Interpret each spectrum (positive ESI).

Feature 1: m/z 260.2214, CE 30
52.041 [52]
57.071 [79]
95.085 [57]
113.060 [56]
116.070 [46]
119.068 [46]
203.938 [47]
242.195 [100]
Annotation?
Best ion formula, uncertain: C14H30NO3+. RT 743 s.

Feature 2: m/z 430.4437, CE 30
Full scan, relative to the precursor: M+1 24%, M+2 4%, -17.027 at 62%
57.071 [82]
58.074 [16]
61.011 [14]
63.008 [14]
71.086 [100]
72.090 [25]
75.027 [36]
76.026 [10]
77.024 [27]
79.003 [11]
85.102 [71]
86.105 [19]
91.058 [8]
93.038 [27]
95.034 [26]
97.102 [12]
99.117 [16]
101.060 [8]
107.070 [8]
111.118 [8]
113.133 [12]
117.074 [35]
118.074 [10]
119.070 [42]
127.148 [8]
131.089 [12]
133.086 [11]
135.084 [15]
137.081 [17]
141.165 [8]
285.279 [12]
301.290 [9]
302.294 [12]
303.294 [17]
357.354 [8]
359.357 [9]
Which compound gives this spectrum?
By mass alone: 141.165 C10H21+, 133.086 C6H13O3+, 127.148 C9H19+, 119.070 C5H11O3+, 113.133 C8H17+, 111.118 C8H15+, 107.070 C4H11O3+, 101.060 C5H9O2+, 99.117 C7H15+, 97.102 C7H13+, 85.102 C6H13+, 77.024 C2H5O3+, 71.086 C5H11+. RT 743 s.

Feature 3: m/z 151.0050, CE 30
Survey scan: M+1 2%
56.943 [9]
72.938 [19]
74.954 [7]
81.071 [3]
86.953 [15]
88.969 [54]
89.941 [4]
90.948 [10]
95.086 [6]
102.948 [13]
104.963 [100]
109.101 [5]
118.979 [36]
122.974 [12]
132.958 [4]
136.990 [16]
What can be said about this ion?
Reads as inorganic or metal-containing ion. RT 744 s.

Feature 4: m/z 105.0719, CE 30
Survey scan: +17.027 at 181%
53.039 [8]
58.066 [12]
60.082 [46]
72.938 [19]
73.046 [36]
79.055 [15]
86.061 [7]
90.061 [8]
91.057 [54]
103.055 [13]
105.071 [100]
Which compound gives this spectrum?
Mass differences fit CH4O to 73.046. By mass alone: 103.055 C8H7+, 79.055 C6H7+, 53.039 C4H5+. RT 744 s.

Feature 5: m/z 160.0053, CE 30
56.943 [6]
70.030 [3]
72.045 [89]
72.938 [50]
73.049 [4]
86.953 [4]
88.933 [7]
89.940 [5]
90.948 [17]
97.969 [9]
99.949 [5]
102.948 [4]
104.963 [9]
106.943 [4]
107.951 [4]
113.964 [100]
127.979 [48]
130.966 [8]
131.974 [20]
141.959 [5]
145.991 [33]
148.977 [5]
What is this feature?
Reads as inorganic or metal-containing ion. RT 745 s.

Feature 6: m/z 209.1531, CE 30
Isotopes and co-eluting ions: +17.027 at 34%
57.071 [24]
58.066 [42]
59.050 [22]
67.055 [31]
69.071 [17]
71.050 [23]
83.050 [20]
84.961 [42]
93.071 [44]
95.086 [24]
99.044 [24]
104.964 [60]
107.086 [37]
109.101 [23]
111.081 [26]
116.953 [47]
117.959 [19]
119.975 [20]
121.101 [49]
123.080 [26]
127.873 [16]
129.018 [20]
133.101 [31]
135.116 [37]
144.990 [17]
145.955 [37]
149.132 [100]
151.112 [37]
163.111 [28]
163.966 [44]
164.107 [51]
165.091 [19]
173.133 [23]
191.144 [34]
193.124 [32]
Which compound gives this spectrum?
Ion C13H21O2+, likely [M+H]+ of C13H20O2; structure open. RT 745 s.

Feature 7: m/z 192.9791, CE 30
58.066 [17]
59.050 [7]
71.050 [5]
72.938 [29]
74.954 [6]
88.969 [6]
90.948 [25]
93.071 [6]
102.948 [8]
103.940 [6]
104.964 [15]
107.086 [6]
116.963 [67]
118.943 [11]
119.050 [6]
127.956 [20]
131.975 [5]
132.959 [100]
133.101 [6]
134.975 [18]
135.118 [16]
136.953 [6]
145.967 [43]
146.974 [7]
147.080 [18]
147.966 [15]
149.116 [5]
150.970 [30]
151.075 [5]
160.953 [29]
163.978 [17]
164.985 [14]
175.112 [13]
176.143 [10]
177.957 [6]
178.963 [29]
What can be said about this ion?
Reads as inorganic or metal-containing ion. RT 746 s.

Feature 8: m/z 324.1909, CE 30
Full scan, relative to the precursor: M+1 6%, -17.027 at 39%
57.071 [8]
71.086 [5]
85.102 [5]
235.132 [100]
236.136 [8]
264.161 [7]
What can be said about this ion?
Candidate ion formulas, none certain: C16H26N3O4+, score 0.57. The first would be C16H25N3O4 as [M+H]+. Under C16H26N3O4+: main product ions: 264.161 C15H22NO3+, 85.102 C6H13+, 71.086 C5H11+, 57.071 C4H9+. RT 746 s.

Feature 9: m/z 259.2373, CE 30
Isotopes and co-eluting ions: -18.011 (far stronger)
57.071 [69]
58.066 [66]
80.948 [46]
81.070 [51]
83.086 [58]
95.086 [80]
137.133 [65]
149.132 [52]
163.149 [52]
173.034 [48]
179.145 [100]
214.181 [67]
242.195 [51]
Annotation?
Best ion formula, uncertain: C14H31N2O2+. This ion alone may not settle the call. RT 747 s.
Peak assignments: 57.071 C4H9+; 58.066 C3H8N+; 81.070 C6H9+; 83.086 C6H11+; 95.086 C7H11+; 137.133 C10H17+; 149.132 C11H17+; 163.149 C12H19+; 214.181 C12H24NO2+

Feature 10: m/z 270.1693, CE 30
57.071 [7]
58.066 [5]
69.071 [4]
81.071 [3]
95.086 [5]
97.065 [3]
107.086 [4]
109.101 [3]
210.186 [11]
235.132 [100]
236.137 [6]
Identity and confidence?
Ion C14H24NO4+, likely [M+NH4]+ of C14H20O4; structure open. RT 747 s.

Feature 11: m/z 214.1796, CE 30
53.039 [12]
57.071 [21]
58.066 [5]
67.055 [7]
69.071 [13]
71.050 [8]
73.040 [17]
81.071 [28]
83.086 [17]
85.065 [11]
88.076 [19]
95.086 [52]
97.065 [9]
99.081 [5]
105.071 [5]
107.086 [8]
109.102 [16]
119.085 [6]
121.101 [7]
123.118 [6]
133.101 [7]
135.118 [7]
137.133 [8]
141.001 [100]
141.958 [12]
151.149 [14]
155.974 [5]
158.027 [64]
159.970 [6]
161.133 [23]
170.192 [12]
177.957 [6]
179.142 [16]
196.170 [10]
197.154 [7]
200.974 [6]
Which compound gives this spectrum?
Ion C12H24NO2+, likely [M+NH4]+ of C12H20O2; structure open. RT 747 s.
Peak assignments: 53.039 C4H5+; 57.071 C4H9+; 67.055 C5H7+; 69.071 C5H9+; 71.050 C4H7O+; 81.071 C6H9+; 83.086 C6H11+; 85.065 C5H9O+; 95.086 C7H11+; 97.065 C6H9O+; 99.081 C6H11O+; 105.071 C8H9+; 107.086 C8H11+; 109.102 C8H13+; 119.085 C9H11+; 121.101 C9H13+; 123.118 C9H15+; 133.101 C10H13+; 135.118 C10H15+; 137.133 C10H17+; 151.149 C11H19+; 161.133 C12H17+; 170.192 C11H24N+; 196.170 C12H22NO+; 197.154 C12H21O2+

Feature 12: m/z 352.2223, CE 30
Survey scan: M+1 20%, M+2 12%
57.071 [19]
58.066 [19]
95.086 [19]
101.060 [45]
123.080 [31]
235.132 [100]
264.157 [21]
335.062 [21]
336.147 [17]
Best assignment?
Candidate ion formulas, none certain: C18H30N3O4+, score 0.75. The first would be C18H29N3O4 as [M+H]+. Under C18H30N3O4+: peaks explained: 123.080 C8H11O+, 101.060 C5H9O2+, 95.086 C7H11+, 58.066 C3H8N+, 57.071 C4H9+. RT 748 s.

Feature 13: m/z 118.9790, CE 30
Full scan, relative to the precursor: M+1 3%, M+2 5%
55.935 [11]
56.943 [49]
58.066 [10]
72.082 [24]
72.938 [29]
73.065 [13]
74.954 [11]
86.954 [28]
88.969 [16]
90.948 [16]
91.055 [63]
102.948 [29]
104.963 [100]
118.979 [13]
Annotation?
Reads as inorganic or metal-containing ion. RT 748 s.

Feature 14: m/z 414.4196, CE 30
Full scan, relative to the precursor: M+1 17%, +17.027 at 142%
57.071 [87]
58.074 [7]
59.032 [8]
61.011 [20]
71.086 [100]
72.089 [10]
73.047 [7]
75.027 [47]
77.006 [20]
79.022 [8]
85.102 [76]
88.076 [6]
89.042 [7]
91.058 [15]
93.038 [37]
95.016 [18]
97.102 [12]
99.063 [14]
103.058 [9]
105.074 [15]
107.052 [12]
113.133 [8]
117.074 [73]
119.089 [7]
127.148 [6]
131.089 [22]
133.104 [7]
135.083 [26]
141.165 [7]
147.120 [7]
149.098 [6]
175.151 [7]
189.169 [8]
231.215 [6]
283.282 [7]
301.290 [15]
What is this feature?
By mass alone: 141.165 C10H21+, 127.148 C9H19+, 113.133 C8H17+, 97.102 C7H13+, 88.076 C4H10NO+, 85.102 C6H13+, 71.086 C5H11+. RT 749 s.

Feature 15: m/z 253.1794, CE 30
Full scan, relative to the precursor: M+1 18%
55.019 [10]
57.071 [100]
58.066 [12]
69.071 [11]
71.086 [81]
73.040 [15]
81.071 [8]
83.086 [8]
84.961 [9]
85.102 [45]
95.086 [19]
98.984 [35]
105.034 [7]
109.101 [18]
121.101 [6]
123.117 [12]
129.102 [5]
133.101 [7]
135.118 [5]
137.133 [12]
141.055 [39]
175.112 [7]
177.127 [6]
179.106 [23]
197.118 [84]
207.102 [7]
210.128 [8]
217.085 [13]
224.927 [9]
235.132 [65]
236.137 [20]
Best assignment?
Ion C15H25O3+, likely [M+H]+ of C15H24O3; structure open. RT 749 s.
Peak assignments: 55.019 C3H3O+; 57.071 C4H9+; 69.071 C5H9+; 71.086 C5H11+; 81.071 C6H9+; 83.086 C6H11+; 85.102 C6H13+; 95.086 C7H11+; 105.034 C7H5O+; 109.101 C8H13+; 121.101 C9H13+; 123.117 C9H15+; 133.101 C10H13+; 135.118 C10H15+; 137.133 C10H17+; 141.055 C7H9O3+; 175.112 C12H15O+; 197.118 C11H17O3+

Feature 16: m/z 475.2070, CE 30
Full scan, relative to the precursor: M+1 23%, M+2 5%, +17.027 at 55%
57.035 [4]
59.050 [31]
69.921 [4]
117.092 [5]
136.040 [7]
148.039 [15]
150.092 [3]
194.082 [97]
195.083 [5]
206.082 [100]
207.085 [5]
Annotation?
By mass alone: 59.050 C3H7O+. Candidate ion formulas, none certain: C25H35N2O3S2+, score 0.09. RT 750 s.

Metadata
Organism: Homo sapiens
Instrument: Agilent 6545 QTOF
This injection: strain: MDA-MB-231; material: breast cancer cells; genotype: KDM2B knockdown (shKDM2B); extract: 80% methanol; chromatography: Reversed phase; Agilent InfityLab Poroshell 120 SB-C18 (100 x 2.1mm, 2.7um)
Title: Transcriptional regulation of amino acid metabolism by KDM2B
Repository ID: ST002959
